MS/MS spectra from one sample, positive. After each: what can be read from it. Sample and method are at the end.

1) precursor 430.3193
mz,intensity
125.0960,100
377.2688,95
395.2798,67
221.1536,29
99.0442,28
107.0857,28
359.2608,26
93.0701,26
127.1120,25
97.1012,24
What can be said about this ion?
Small ions: 127.1120 C8H15O+, 125.0960 C8H13O+, 107.0857 C8H11+, 99.0442 C5H7O2+, 97.1012 C7H13+, 93.0701 C7H9+. No formula scored well. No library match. RT = 4.5 min

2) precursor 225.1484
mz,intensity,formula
225.1485,100,C13H21O3+ (precursor)
100.1121,26,
207.1375,9,C13H19O2+
165.1273,6,C11H17O+
143.1178,6,
109.0649,6,C7H9O+
83.0855,5,C6H11+
123.0804,5,C8H11O+
111.0803,5,C7H11O+
105.0699,5,C8H9+
Identity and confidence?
C13H21O3+; most likely C13H20O3 as [M+H]+. No structure assigned. Confidence 0.75. RT = 4.5 min

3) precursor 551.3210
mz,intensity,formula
335.1832,100,C17H28NaO5+
551.3163,98,C28H48NaO9+ (precursor)
251.1255,22,C12H20NaO4+
193.1203,15,C10H18NaO2+
125.0961,14,C8H13O+
393.2251,14,C20H34NaO6+
377.1947,13,C19H30NaO6+
435.2319,12,
191.1049,10,C10H16NaO2+
349.2007,10,C20H29O5+
Identity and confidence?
Tentative composition C28H48NaO9+. Confidence 0.75. RT = 4.6 min

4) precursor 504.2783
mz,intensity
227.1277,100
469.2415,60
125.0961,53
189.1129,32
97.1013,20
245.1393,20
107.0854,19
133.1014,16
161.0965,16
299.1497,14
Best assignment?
Neutral losses: H2O + NH3 to 469.2415. Ranked ion formulas (unconfirmed): C28H42NO5S+, score 0.59; C22H43NNaO10+, score 0.09. If C28H42NO5S+: main product ions: 469.2415 C28H37O4S+, 245.1393 C12H21O5+, 227.1277 C12H19O4+, 189.1129 C9H17O4+, 161.0965 C11H13O+, 133.1014 C10H13+, 125.0961 C8H13O+, 107.0854 C8H11+, 97.1013 C7H13+. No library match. RT = 4.6 min

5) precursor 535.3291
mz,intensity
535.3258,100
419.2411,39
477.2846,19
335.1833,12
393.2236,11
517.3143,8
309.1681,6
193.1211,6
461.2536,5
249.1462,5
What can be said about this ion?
No formula scored well. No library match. RT = 4.6 min

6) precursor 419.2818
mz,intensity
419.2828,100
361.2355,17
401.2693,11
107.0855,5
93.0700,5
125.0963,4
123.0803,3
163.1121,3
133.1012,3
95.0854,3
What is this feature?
Small ions: 163.1121 C11H15O+, 133.1012 C10H13+, 125.0963 C8H13O+, 123.0803 C8H11O+, 107.0855 C8H11+, 95.0854 C7H11+, 93.0700 C7H9+. No formula scored well. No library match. RT = 4.6 min

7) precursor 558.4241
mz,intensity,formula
117.0911,100,C6H13O2+
175.1328,40,C9H19O3+
115.0755,14,C6H11O2+
233.1749,11,C12H25O4+
143.1069,7,C8H15O2+
99.0805,7,C6H11O+
125.0958,6,C8H13O+
291.2170,5,C15H31O5+
99.0444,5,C5H7O2+
541.3912,5,
Annotation?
[M+NH4]+ of C27H56O10; best candidate, uncertain: PPG (9), CC(O)COC(C)COC(C)COC(C)COC(C)COC(C)COC(C)COC(C)COC(C)CO. Class: Organooxygen compounds. Confidence 0.65. RT = 4.6 min.
Chance of each structure for C27H56O10 [M+NH4]+: PPG (9), CC(O)COC(C)COC(C)COC(C)COC(C)COC(C)COC(C)COC(C)COC(C)CO 0.65; none of these 0.35

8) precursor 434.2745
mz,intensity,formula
399.2378,100,C21H35O7+
227.1279,97,C12H19O4+
125.0961,51,C8H13O+
109.1012,45,C8H13+
229.1434,43,C12H21O4+
189.1123,42,C9H17O4+
245.1384,41,C12H21O5+
97.1012,31,C7H13+
173.1171,16,C9H17O3+
107.0856,12,C8H11+
What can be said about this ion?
C21H40NO8+; most likely C21H36O8 as [M+NH4]+. No structure assigned. Confidence 0.98. RT = 4.7 min

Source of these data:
Source given for the study: Homo sapiens
MS platform: Q Exactive
This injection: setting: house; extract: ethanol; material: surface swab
Title: Homechem LCMS data
